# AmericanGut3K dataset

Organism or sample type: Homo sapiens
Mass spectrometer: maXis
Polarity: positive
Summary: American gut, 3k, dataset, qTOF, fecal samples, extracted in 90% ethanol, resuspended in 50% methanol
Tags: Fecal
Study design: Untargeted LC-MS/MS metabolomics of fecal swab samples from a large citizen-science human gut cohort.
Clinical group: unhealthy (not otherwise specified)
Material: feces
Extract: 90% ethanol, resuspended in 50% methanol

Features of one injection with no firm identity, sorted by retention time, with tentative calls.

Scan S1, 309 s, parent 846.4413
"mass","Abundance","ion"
"119.086","777","C9H11+"
"133.085","121",""
"135.081","145",""
"281.138","170","C15H21O5+"
"415.208","1000","C24H31O6+"
"416.215","385","C31H28O+•"
"432.242","368","C17H38NO11+"
"437.193","292","C26H29O6+"
"438.186","119","C32H24NO+"
"843.355","108",""
Assignment: Tentative composition C48H64NO12+. This ion alone may not settle the call. Confidence 0.70.

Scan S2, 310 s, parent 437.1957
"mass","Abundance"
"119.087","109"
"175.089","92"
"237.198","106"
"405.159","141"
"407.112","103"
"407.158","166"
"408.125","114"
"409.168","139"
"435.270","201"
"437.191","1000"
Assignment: Tentative composition C24H30NaO6+. This scan alone may not settle the call.

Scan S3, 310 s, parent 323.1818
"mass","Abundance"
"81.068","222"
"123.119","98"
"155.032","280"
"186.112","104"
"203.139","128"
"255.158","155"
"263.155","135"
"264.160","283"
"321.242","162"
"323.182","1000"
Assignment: Tentative composition C16H28NaO5+. This scan alone may not settle the call.

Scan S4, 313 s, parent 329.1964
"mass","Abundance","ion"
"93.071","98",""
"107.085","189","C8H11+"
"111.080","42","C7H11O+"
"121.100","120",""
"149.132","1000","C11H17+ (C6H12O6 lost)"
"150.133","110",""
"269.172","46",""
Assignment: Ion C17H29O6+, likely [M+H]+ of C17H28O6; structure open. Likely class: Carboxylic acids and derivatives. Confidence 0.89.

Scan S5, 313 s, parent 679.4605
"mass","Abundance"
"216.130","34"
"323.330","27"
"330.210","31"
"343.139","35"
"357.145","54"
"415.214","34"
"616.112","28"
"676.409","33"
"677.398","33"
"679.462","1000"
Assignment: Tentative composition C33H68NaO12+. This ion alone may not settle the call.

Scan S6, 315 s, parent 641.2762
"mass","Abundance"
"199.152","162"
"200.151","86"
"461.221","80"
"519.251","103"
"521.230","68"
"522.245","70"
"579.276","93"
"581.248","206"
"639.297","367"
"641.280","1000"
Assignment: Unknown.

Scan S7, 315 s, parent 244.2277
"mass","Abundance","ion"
"81.066","74",""
"85.063","77",""
"158.015","86",""
"183.065","71",""
"184.202","71",""
"202.216","1000","C12H28NO+ (C2H2O lost)"
"226.179","65",""
"226.217","68","C14H28NO+ (H2O lost)"
"227.222","74",""
"244.226","723","C14H30NO2+ (precursor)"
Assignment: Ion C14H30NO2+, likely [M+H]+ of C14H29NO2; structure open. This scan alone may not settle the call. Confidence 0.89.
Structure candidates for C14H29NO2 [M+H]+, most likely first: N-(12-hydroxydodecyl)acetamide, CC(=O)NCCCCCCCCCCCCO: 0.28; N-[(11R)-11-hydroxydodecyl]acetamide, CC(=O)NCCCCCCCCCCC(C)O: 0.06; something else: 0.66

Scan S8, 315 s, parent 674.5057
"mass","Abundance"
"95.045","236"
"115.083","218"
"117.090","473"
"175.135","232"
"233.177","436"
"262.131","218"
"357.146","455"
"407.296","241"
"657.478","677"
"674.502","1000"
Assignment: Ion formula C33H72NO12+; adduct and structure open. This scan alone may not settle the call.

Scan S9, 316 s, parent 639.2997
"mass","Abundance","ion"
"95.085","229","C7H11+"
"199.148","297","C15H19+"
"200.153","340",""
"372.727","190",""
"399.216","183","C22H32NaO5+"
"461.216","186","C23H34NaO8+ (C7H14O5 lost)"
"519.250","186",""
"579.276","203","C28H44NaO11+ (C2H4O2 lost)"
"637.284","255",""
"639.300","1000","C30H48NaO13+ (precursor)"
Assignment: Tentative composition C30H48NaO13+. This scan alone may not settle the call. Confidence 0.76.

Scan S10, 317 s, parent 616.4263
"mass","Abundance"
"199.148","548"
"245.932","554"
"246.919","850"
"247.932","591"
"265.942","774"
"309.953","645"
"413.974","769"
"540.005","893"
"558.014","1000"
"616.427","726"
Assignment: Tentative composition C29H62NO12+. This scan alone may not settle the call. Much of the strong signal is not assigned to this ion.

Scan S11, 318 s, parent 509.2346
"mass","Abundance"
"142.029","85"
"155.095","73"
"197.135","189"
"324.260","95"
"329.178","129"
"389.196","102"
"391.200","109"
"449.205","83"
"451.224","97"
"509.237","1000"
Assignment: Tentative composition C24H38NaO10+. This scan alone may not settle the call.

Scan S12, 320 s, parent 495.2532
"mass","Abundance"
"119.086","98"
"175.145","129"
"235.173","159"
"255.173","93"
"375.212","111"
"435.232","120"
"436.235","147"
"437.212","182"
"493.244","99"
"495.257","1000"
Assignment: Tentative composition C24H40NaO9+. This scan alone may not settle the call.

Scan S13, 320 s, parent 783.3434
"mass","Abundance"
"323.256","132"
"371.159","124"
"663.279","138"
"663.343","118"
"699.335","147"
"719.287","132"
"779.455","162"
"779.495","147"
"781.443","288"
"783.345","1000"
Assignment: Tentative composition C36H56NaO17+. This scan alone may not settle the call.

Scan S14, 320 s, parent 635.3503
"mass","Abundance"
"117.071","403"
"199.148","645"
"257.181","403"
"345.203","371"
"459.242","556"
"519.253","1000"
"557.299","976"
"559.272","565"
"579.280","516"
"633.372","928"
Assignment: Unassigned.

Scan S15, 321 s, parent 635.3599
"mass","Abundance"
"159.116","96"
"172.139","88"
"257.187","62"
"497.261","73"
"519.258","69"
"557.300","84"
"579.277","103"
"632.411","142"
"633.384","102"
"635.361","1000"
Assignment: By mass alone: 159.116 C12H15+.

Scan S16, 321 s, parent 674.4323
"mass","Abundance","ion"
"131.081","123",""
"171.138","1000","C10H19O2+"
"197.151","179",""
"274.289","86",""
"349.188","146","C19H27NO5+•"
"350.186","103","C23H26O3+•"
"357.149","160",""
"358.151","127","C16H24NO8+"
"359.145","168",""
"674.430","521","C31H64NO14+ (precursor)"
Assignment: Tentative composition C31H64NO14+. This scan alone may not settle the call. Confidence 0.68.

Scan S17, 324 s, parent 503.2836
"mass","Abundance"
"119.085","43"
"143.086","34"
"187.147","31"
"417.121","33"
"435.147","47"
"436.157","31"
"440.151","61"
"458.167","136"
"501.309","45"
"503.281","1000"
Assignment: By mass alone: 143.086 C11H11+, 119.085 C9H11+.

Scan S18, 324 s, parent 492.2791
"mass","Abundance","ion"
"119.087","127",""
"133.101","107","C10H13+"
"175.147","1000","C13H19+"
"176.154","102","C13H20+•"
"233.195","87",""
"355.209","110","C19H31O6+ (C4H11NO4 lost)"
"415.234","479","C21H35O8+ (C2H7NO2 lost)"
"416.235","99",""
"435.232","84",""
"489.263","115",""
Assignment: Ion C23H42NO10+, likely [M+NH4]+ of C23H38O10; structure open. Likely class: Carboxylic acids and derivatives. Confidence 0.82.
Structure candidates for C23H38O10 [M+NH4]+, most likely first: (4,6,7,9-tetraacetyloxy-5-propyldecan-2-yl) acetate, CCCC(C(CC(C)OC(C)=O)OC(C)=O)C(OC(C)=O)C(CC(C)OC(C)=O)OC(C)=O: 0.09; CCCC(CC(CC(CC(CC(C)OC(C)=O)OC(C)=O)OC(C)=O)OC(C)=O)OC(C)=O (in silico): 0.05; something else: 0.86

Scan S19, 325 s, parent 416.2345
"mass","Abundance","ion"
"81.068","70",""
"91.054","90","C7H7+"
"95.084","62","C7H11+"
"105.068","195",""
"119.086","323","C9H11+"
"133.102","112",""
"175.148","1000","C13H19+"
"176.150","318",""
"235.167","68",""
"416.234","832","C23H34N3O2S+ (precursor)"
Assignment: Ion C23H34N3O2S+, likely [M+H]+ of C23H33N3O2S; structure open. Confidence 0.74.
Structure candidates for C23H33N3O2S [M+H]+, most likely first: Cc1cc(C(C)(C)C)cc(C)c1CN1CCN(c2ccc(S(N)(=O)=O)cc2)CC1: 0.53; something else: 0.47

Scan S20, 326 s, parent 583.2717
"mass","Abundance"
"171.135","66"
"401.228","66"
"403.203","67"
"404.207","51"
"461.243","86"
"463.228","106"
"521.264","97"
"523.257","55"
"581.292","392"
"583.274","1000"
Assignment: Tentative composition C27H44NaO12+. This scan alone may not settle the call.

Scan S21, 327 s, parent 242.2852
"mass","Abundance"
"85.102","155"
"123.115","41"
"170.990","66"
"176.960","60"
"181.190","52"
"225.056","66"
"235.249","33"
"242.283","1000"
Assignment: Tentative composition C16H36N+.

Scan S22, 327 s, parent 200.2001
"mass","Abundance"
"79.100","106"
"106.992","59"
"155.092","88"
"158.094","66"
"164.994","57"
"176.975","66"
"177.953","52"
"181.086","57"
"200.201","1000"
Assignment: Tentative composition C12H26NO+. This scan alone may not settle the call.

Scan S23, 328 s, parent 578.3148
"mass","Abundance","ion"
"89.059","356","C4H9O2+"
"117.070","510","C9H9+"
"131.084","376","C10H11+"
"201.163","1000","C15H21+"
"241.195","356","C18H25+"
"261.186","549","C17H25O2+"
"439.269","540","C24H39O7+ (C3H9NO5 lost)"
"461.252","381","C26H37O7+ (CH11NO5 lost)"
"499.300","401",""
"576.354","475",""
Assignment: Tentative composition C27H48NO12+. This scan alone may not settle the call. Confidence 0.80.

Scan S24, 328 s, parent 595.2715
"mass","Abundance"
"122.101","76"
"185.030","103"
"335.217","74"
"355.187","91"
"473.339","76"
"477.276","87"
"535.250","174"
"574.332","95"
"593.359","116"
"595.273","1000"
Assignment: Tentative composition C28H44NaO12+.

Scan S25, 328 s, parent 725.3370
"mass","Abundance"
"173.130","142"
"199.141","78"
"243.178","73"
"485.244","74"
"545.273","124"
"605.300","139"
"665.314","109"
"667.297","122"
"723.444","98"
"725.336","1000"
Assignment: Tentative composition C36H53O15+.

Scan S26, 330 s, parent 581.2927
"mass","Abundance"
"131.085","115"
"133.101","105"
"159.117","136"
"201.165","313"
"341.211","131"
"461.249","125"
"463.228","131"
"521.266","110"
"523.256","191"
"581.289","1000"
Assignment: Tentative composition C28H46NaO11+. This scan alone may not settle the call.

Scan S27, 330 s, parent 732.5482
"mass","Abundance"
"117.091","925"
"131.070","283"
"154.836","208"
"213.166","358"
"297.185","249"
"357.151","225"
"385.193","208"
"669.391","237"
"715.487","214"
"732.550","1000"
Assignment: Tentative composition C36H78NO13+. This scan alone may not settle the call.

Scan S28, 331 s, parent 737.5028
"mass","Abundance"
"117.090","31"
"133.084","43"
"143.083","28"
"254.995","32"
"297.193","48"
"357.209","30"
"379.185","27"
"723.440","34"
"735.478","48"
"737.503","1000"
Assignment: Tentative composition C36H74NaO13+. This ion alone may not settle the call.

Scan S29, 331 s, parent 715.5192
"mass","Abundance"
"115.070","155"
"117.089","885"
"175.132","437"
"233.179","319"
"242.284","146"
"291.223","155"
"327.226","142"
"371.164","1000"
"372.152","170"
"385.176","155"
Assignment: Tentative composition C36H75O13+. Much of the strong signal is not assigned to this ion.

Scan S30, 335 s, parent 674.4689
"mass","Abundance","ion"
"89.059","54","C4H9O2+ (*CCOCCO)"
"133.085","51",""
"199.169","1000","C12H23O2+ (*CCOC(=O)CCCCCCCCC)"
"200.172","114",""
"657.441","123","C32H65O13+ (NH3 lost)"
"674.468","636","C32H68NO13+ (precursor)"
Assignment: Likely CCCCCCCCCC(=O)OCCOCCOCCOCCOCCOCCOCCOCCOCCOCCOCCO (C32H64O13, [M+NH4]+). Likely class: Fatty Acyls. Confidence 0.76.
Structure candidates for C32H64O13 [M+NH4]+, most likely first: CCCCCCCCCC(=O)OCCOCCOCCOCCOCCOCCOCCOCCOCCOCCOCCO: 0.76; something else: 0.24

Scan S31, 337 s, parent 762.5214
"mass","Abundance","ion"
"89.059","70","C4H9O2+ (*CCOCCO)"
"133.085","66","C6H13O3+ (*CCOCCOCCO)"
"199.169","1000","C12H23O2+ (*CCOC(=O)CCCCCCCCC)"
"200.170","161",""
"762.520","620","C36H76NO15+ (precursor)"
Assignment: Likely CCCCCCCCCC(=O)OCCOCCOCCOCCOCCOCCOCCOCCOCCOCCOCCOCCOCCO (C36H72O15, [M+NH4]+). Likely class: Fatty Acyls. Confidence 0.73.
Structure candidates for C36H72O15 [M+NH4]+, most likely first: CCCCCCCCCC(=O)OCCOCCOCCOCCOCCOCCOCCOCCOCCOCCOCCOCCOCCO: 0.73; something else: 0.27

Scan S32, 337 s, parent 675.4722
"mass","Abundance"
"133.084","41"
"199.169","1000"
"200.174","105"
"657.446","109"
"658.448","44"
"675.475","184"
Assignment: Tentatively CCCCCCCCCC(=O)OCCOCCOCCOCCOCCOCCOCCOCCOCCOCCOCCO (C32H64O13, [M+NH4]+). Likely class: Fatty Acyls. The selected precursor is its M+1 isotope peak. Confidence 0.70.

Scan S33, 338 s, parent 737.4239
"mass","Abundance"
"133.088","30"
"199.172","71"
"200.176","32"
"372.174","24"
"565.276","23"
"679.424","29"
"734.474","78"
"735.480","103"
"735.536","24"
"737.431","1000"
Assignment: Tentative composition C34H66NaO15+. This ion alone may not settle the call.

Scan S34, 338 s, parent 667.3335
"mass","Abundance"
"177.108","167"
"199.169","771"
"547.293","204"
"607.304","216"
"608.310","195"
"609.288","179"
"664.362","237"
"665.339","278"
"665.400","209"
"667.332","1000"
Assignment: Tentative composition C32H52NaO13+. This scan alone may not settle the call.
